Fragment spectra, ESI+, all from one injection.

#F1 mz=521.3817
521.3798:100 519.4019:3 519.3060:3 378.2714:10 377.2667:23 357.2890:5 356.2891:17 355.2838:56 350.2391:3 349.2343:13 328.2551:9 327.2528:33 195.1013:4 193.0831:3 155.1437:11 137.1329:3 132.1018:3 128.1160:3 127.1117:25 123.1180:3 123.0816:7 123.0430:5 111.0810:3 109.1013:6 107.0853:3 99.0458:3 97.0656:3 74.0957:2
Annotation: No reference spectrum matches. No formula scored well. Small ions: 155.1437 C10H19O+, 127.1117 C8H15O+, 109.1013 C8H13+, 97.0656 C6H9O+. It comes off at 10.1 min.

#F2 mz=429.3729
429.3734:10[precursor] 219.1351:5 207.1005:6 205.1239:12[C13H17O2+] 201.1293:4 195.0976:5 193.0845:12 191.1065:15[C12H15O2+] 189.0905:6 183.0622:8 181.0835:7 179.1051:7 177.1281:4[C12H17O+] 177.0909:23[C11H13O2+] 175.1098:5 167.0700:42 166.0948:7 165.0908:100[C10H13O2+] 165.0536:10 163.1120:16[C11H15O+] 163.0741:5 159.1194:5 151.0756:14[C9H11O2+] 149.0954:11 139.0770:6 137.0971:7[C9H13O+] 137.0583:8 135.0820:7 123.1190:5 123.0806:8[C8H11O+] 123.0415:13 121.0625:4 109.1012:6[C8H13+] 99.0453:6[C5H7O2+] 97.0650:10[C6H9O+] 81.0699:5[C6H9+]
Annotation: Tentative composition C29H49O2+. Estimated probability 0.58. It comes off at 10.1 min.
Structure candidates, most likely first: Cc1c(C)c2c(c(C)c1O)C=CC(C)(CCCC(C)CCCC(C)CCCC(C)C)O2 as [M+H]+ (30%); Tocopherylquinone, CC1=C(C)C(=O)C(CCC(C)(O)CCCC(C)CCCC(C)CCCC(C)C)=C(C)C1=O as [M+H-H2O]+ (7%); something else (63%)

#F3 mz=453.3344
453.3349:13[precursor] 451.2888:7 267.1182:8 237.1127:7 235.1303:9[C12H20NaO3+] 221.1145:12 209.0786:17 207.1005:7[C10H16NaO3+] 205.0821:7 195.1000:18[C9H16NaO3+] 193.0830:10 188.0398:14 187.0376:100[C9H8NaO3+] 181.0860:7[C10H13O3+] 181.0535:7 179.1044:7[C9H16NaO2+] 179.0690:9[C8H12NaO3+] 177.0911:8[C11H13O2+] 165.0506:8 139.0768:8[C8H11O2+] 137.1324:11[C10H17+] 137.0971:10[C9H13O+] 137.0579:7[C6H10NaO2+] 124.0852:7 123.0795:11 123.0421:23[C5H8NaO2+] 121.1012:8[C9H13+] 121.0622:9[C6H10NaO+] 119.0838:9 111.0428:9[C4H8NaO2+] 109.1027:7 107.0863:7[C8H11+] 99.0449:11[C5H7O2+] 97.0647:12[C6H9O+] 95.0857:9[C7H11+] 74.0995:8
Annotation: Tentative composition C28H46NaO3+. Estimated probability 0.54. It comes off at 10.1 min.

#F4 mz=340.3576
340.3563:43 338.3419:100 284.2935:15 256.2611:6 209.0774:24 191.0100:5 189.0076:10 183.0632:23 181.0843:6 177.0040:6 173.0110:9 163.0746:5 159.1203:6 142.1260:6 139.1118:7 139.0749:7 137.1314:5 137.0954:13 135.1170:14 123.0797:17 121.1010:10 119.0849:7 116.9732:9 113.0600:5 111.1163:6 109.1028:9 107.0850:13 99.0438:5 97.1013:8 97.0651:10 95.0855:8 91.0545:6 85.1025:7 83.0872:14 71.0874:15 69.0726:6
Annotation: Tentative composition C22H46NO+. This spectrum alone may not be enough to confirm it. It comes off at 10.2 min.

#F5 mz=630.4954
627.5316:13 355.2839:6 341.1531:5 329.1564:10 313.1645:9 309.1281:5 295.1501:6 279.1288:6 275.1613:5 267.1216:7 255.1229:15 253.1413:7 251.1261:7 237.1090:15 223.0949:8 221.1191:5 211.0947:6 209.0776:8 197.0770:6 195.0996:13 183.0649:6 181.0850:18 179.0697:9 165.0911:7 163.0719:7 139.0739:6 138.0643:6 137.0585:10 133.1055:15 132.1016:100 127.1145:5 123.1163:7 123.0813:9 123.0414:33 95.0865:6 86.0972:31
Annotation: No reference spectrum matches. No formula scored well. Small ions: 123.0813 C8H11O+, 86.0972 C5H12N+. Possible markers: 86.0972 (leucine or isoleucine immonium). It comes off at 10.2 min.

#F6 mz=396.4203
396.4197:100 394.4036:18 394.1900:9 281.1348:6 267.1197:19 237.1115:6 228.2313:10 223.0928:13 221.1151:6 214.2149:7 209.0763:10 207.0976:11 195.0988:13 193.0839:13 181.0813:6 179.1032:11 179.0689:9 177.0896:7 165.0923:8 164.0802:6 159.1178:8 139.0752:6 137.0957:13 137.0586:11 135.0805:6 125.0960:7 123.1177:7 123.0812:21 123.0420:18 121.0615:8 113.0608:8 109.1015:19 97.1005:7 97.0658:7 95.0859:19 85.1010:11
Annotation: Tentative composition C26H54NO+. It comes off at 10.2 min.

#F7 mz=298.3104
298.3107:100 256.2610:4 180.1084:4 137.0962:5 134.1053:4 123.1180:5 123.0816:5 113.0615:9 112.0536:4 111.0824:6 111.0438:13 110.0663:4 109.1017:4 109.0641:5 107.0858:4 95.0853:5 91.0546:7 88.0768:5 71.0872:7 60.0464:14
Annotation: Ion formula C19H40NO+; adduct and structure open. This scan alone may not settle the call. It comes off at 10.2 min.

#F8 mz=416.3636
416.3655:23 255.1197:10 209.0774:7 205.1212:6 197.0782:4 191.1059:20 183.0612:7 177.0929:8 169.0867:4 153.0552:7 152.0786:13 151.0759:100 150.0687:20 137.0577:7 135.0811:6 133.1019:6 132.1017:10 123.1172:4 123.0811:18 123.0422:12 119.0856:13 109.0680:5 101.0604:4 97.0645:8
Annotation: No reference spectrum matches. No formula scored well. Small ions: 153.0552 C8H9O3+, 151.0759 C9H11O2+, 135.0811 C9H11O+, 133.1019 C10H13+, 123.0811 C8H11O+, 119.0856 C9H11+. It comes off at 10.3 min.

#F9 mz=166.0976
152.0618:5 125.0843:5 124.0868:100[C6H10N3+ (loss of C2H2O)] 106.0715:4 105.0706:44 103.0551:15 83.0609:13[C4H7N2+ (loss of C4H5NO)] 79.0551:8[C6H7+ (loss of C2H5N3O)]
Annotation: Tentative composition C8H12N3O+. Estimated probability 0.63. It comes off at 10.3 min.

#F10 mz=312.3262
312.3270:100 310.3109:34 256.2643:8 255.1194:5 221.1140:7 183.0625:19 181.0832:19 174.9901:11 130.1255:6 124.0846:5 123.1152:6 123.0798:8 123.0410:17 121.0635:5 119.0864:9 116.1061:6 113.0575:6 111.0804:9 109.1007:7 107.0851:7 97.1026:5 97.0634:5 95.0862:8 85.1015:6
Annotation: C20H42NO+; most likely C20H41NO as [M+H]+. No structure assigned. It comes off at 10.6 min.

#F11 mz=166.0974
125.0889:5 124.0874:100[C6H10N3+ (loss of C2H2O)] 120.0806:4 105.0706:14 103.0540:8 83.0603:11[C4H7N2+ (loss of C4H5NO)]
Annotation: Tentative composition C8H12N3O+. Estimated probability 0.63. It comes off at 10.8 min.

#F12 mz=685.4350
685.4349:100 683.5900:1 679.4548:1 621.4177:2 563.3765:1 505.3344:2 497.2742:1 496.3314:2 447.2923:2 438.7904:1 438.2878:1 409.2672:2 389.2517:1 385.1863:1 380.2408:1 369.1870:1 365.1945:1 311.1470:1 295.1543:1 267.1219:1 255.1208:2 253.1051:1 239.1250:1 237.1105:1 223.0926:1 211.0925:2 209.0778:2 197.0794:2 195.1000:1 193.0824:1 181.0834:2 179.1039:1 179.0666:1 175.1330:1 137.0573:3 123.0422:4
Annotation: Tentative composition C42H63NaO4P+. This ion alone may not settle the call. It comes off at 11.1 min.

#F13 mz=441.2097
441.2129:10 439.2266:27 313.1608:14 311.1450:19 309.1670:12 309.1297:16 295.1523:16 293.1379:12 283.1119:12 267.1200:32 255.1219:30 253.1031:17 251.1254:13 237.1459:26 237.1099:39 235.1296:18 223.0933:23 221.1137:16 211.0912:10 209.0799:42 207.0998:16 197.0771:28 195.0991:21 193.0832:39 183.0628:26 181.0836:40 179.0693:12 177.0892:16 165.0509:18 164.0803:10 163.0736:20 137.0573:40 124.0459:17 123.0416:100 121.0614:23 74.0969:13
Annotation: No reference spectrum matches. No formula scored well. Losses from the precursor: C5H8O4 to 309.1670, C6H10O4 to 295.1523. Small ions: 74.0969 C4H12N+. It comes off at 11.9 min.

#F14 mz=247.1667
165.1138:4[C8H13N4+ (loss of C4H6N2)] 148.0878:22[C8H10N3+ (loss of C4H9N3)] 137.0958:4 136.0875:5[C7H10N3+] 124.0870:100[C6H10N3+] 107.0614:9[C6H7N2+] 83.0613:6[C4H7N2+]
Annotation: Tentative composition C12H19N6+. Estimated probability 0.74. It comes off at 12.2 min.

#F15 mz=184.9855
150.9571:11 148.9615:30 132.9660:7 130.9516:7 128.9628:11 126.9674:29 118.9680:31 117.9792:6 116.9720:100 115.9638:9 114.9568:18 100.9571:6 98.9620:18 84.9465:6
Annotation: Reads as inorganic or metal-containing ion. Estimated probability 0.80. It comes off at 12.2 min.

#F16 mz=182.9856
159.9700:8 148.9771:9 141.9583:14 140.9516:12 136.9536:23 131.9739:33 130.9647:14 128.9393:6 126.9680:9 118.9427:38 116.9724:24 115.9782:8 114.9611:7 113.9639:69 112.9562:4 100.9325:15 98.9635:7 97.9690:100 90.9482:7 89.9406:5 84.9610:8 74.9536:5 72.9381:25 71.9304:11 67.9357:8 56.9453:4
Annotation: Reads as inorganic or metal-containing ion. Estimated probability 0.80. It comes off at 12.3 min.

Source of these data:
Sample origin: Homo sapiens
MS platform: maXis
Preparation in this study: Stool swabs extracted in 1:9 water:ethanol overnight at -20 C; milk extracted with methanol (1:4), resuspended in 1:1 methanol:water. C18 UHPLC, Bruker maXis HD qToF, positive mode MS/MS.
Material: milk feed
Method: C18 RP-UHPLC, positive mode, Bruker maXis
Clinical group: preterm infant
Dataset: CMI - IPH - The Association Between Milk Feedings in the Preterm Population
